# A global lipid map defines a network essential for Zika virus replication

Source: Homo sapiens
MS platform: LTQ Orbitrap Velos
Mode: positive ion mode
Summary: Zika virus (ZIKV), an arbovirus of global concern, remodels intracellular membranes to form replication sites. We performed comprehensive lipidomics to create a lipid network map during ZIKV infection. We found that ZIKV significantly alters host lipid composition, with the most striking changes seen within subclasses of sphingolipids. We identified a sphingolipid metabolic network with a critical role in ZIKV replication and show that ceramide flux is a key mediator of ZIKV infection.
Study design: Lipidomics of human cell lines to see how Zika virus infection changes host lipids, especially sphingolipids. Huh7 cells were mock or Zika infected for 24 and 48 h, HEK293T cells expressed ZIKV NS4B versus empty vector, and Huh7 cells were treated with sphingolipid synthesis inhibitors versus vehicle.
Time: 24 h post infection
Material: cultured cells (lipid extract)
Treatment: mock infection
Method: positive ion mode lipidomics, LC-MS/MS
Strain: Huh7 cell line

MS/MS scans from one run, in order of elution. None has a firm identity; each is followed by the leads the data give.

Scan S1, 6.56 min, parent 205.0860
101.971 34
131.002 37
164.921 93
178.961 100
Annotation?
Reads as inorganic or metal-containing ion. A better scan would help confirm this.

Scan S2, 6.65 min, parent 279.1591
149.023 100 C8H5O3+
Best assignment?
Ion C16H23O4+, likely [M+H]+ of C16H22O4; structure open. Class: Benzene and substituted derivatives.
Ranked candidates for C16H22O4 [M+H]+: Dibutyl phthalate, CCCCOC(=O)c1ccccc1C(=O)OCCCC, p=29%; Diisobutyl phthalate, CC(C)COC(=O)c1ccccc1C(=O)OCC(C)C, p=6%; Octyl hydrogen phthalate, CCCCCCCCOC(=O)c1ccccc1C(=O)O, p=6%; not listed, p=59%

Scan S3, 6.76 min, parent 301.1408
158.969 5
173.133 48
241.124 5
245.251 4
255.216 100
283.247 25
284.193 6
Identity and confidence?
Best ion formula, uncertain: C16H22NaO4+. A better scan would help confirm this. Much of the strong signal is not assigned to this ion.

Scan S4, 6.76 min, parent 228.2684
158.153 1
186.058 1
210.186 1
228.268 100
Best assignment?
Best ion formula, uncertain: C15H34N+.

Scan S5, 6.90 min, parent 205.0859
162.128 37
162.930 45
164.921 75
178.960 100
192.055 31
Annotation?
Reads as inorganic or metal-containing ion. A better scan would help confirm this.

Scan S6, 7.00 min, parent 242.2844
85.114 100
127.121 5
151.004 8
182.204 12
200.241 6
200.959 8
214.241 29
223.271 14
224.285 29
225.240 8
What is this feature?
Best ion formula, uncertain: C16H36N+. A better scan would help confirm this. Much of the strong signal is not assigned to this ion.

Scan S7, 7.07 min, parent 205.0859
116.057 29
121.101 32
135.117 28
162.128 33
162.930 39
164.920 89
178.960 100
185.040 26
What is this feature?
Reads as inorganic or metal-containing ion.

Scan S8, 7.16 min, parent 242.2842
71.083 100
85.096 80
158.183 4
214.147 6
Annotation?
Best ion formula, uncertain: C16H36N+. Much of the strong signal is not assigned to this ion.

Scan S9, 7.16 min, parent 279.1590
149.023 100 C8H5O3+
262.182 4
What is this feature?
Ion C16H23O4+, likely [M+H]+ of C16H22O4; structure open.
Ranked candidates for C16H22O4 [M+H]+: Dibutyl phthalate, CCCCOC(=O)c1ccccc1C(=O)OCCCC, p=27%; Diisobutyl phthalate, CC(C)COC(=O)c1ccccc1C(=O)OCC(C)C, p=6%; Octyl hydrogen phthalate, CCCCCCCCOC(=O)c1ccccc1C(=O)O, p=5%; not listed, p=62%

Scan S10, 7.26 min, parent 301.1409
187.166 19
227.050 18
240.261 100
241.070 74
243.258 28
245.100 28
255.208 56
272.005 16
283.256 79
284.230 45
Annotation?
Ion formula C16H22NaO4+; adduct and structure open. Another ion of the same compound would help confirm this. Much of the strong signal is not assigned to this ion.

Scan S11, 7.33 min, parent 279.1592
149.023 100 C8H5O3+
Which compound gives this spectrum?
Ion C16H23O4+, likely [M+H]+ of C16H22O4; structure open.
Ranked candidates for C16H22O4 [M+H]+: Dibutyl phthalate, CCCCOC(=O)c1ccccc1C(=O)OCCCC, p=30%; Diisobutyl phthalate, CC(C)COC(=O)c1ccccc1C(=O)OCC(C)C, p=11%; MEHP, CCCCC(CC)COC(=O)c1ccccc1C(=O)O, p=7%; Octyl hydrogen phthalate, CCCCCCCCOC(=O)c1ccccc1C(=O)O, p=5%; not listed, p=47%

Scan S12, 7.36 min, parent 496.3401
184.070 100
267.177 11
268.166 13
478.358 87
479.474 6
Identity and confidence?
Best ion formula, uncertain: C24H51NO7P+. A better scan would help confirm this.

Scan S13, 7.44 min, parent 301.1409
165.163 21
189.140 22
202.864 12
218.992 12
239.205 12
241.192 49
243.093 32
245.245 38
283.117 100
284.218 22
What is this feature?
Ion formula C16H22NaO4+; adduct and structure open. Another ion of the same compound would help confirm this.

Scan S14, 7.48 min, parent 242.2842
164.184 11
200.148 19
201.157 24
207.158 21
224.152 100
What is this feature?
Ion formula C16H36N+; adduct and structure open. Much of the strong signal is not assigned to this ion.

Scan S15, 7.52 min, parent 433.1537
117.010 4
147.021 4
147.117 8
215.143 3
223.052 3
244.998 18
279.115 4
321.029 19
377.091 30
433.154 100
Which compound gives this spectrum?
Losses from the precursor: C4H8 to 377.091. Small ions: 147.117 C11H15+. Formula candidates: C19H31O7P2+ 0.25.

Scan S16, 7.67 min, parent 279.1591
149.023 100 C8H5O3+
223.052 4
Best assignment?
Ion C16H23O4+, likely [M+H]+ of C16H22O4; structure open. Class: Benzene and substituted derivatives. A better scan would help confirm this.
Ranked candidates for C16H22O4 [M+H]+: Dibutyl phthalate, CCCCOC(=O)c1ccccc1C(=O)OCCCC, p=30%; Diisobutyl phthalate, CC(C)COC(=O)c1ccccc1C(=O)OCC(C)C, p=10%; MEHP, CCCCC(CC)COC(=O)c1ccccc1C(=O)O, p=7%; Octyl hydrogen phthalate, CCCCCCCCOC(=O)c1ccccc1C(=O)O, p=5%; not listed, p=48%

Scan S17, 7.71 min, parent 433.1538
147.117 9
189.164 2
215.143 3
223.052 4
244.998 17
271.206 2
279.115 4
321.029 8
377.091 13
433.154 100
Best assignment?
Losses from the precursor: C4H8 to 377.091. Small ions: 147.117 C11H15+.

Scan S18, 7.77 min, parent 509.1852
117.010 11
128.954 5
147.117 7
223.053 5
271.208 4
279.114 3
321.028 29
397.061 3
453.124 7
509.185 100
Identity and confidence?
Losses from the precursor: C4H8 to 453.124. Small ions: 147.117 C11H15+.

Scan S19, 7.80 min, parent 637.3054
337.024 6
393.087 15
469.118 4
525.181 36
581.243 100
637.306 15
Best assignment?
Losses from the precursor: C4H8 to 581.243. Formula candidates: C29H49O15+ 0.89. Top candidate: [M+H]+ of C29H48O15. Assuming C29H49O15+: peaks explained: 581.243 C25H41O15+, 525.181 C21H33O15+, 469.118 C17H25O15+, 393.087 C11H21O15+, 337.024 C7H13O15+.

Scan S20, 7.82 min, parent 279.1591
149.023 100 C8H5O3+
Annotation?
Ion C16H23O4+, likely [M+H]+ of C16H22O4; structure open. Class: Benzene and substituted derivatives.
Ranked candidates for C16H22O4 [M+H]+: Dibutyl phthalate, CCCCOC(=O)c1ccccc1C(=O)OCCCC, p=29%; Diisobutyl phthalate, CC(C)COC(=O)c1ccccc1C(=O)OCC(C)C, p=7%; Octyl hydrogen phthalate, CCCCCCCCOC(=O)c1ccccc1C(=O)O, p=5%; not listed, p=59%

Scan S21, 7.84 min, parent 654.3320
393.087 7 C15H23O8P2+
525.180 23 C25H35O8P2+
581.242 100 C29H43O8P2+
637.306 41 C33H51O8P2+
What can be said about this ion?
Best ion formula, uncertain: C33H54NO8P2+.
Ranked candidates for C33H50O8P2 [M+NH4]+: CC(C)(C)c1ccc(OP2(=O)OCC3(CO2)COP(=O)(Oc2ccc(C(C)(C)C)cc2C(C)(C)C)OC3)c(C(C)(C)C)c1, p=33%; not listed, p=67%

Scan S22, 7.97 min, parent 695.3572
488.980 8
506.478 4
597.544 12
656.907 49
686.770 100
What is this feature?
Best ion formula, uncertain: C35H57N2O8P2+. Another ion of the same compound would help confirm this. Much of the strong signal is not assigned to this ion.

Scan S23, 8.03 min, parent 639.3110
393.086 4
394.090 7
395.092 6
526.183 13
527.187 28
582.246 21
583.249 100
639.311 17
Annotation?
Losses from the precursor: C4H8 to 583.249. Formula candidates: C31H47N2O12+ 0.09.

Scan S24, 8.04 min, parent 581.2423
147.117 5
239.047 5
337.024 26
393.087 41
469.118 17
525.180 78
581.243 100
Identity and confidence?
Losses from the precursor: C4H8 to 525.180. Small ions: 147.117 C11H15+. Formula candidates: C30H37N4O6S+ 0.09.

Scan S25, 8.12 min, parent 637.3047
337.024 6 C11H15O8P2+
393.087 15 C15H23O8P2+
525.180 36 C25H35O8P2+
581.243 100 C29H43O8P2+
637.306 14 precursor
What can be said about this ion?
Best ion formula, uncertain: C33H51O8P2+. Another ion of the same compound would help confirm this.

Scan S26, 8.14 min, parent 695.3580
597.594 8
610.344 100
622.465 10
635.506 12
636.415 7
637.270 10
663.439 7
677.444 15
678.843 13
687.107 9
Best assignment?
Best ion formula, uncertain: C35H57N2O8P2+. Another ion of the same compound would help confirm this.

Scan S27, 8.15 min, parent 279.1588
149.023 100 C8H5O3+
262.180 6
Annotation?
Ion C16H23O4+, likely [M+H]+ of C16H22O4; structure open. Class: Benzene and substituted derivatives.
Ranked candidates for C16H22O4 [M+H]+: Dibutyl phthalate, CCCCOC(=O)c1ccccc1C(=O)OCCCC, p=27%; Diisobutyl phthalate, CC(C)COC(=O)c1ccccc1C(=O)OCC(C)C, p=9%; Octyl hydrogen phthalate, CCCCCCCCOC(=O)c1ccccc1C(=O)O, p=6%; not listed, p=58%

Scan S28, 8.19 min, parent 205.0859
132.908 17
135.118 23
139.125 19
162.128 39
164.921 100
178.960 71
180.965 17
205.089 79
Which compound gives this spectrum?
Reads as inorganic or metal-containing ion. A better scan would help confirm this.

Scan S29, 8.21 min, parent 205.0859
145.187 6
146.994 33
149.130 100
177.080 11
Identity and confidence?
Best ion formula, uncertain: C12H13O3+. Possibly formed in the source. Much of the strong signal is not assigned to this ion.

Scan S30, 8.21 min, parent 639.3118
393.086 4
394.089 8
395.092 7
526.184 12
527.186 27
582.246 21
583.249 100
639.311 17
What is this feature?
Losses from the precursor: C4H8 to 583.249. Formula candidates: C31H47N2O12+ 0.15.

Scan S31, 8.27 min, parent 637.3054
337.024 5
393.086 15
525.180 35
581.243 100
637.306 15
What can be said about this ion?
Losses from the precursor: C4H8 to 581.243. Formula candidates: C29H49O15+ 0.89. Top candidate: [M+H]+ of C29H48O15. Assuming C29H49O15+: assigned ions: 581.243 C25H41O15+, 525.180 C21H33O15+, 393.086 C11H21O15+, 337.024 C7H13O15+.

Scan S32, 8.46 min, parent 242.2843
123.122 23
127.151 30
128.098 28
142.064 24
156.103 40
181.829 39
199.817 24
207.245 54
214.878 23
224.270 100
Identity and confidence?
Best ion formula, uncertain: C16H36N+.

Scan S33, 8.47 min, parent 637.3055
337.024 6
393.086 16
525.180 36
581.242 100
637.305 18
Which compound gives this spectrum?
Losses from the precursor: C4H8 to 581.242. Formula candidates: C29H49O15+ 0.88. Top candidate: [M+H]+ of C29H48O15. Assuming C29H49O15+: main product ions: 581.242 C25H41O15+, 525.180 C21H33O15+, 393.086 C11H21O15+, 337.024 C7H13O15+.

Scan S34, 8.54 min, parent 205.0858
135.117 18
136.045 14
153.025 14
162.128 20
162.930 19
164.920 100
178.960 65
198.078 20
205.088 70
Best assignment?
Reads as inorganic or metal-containing ion.
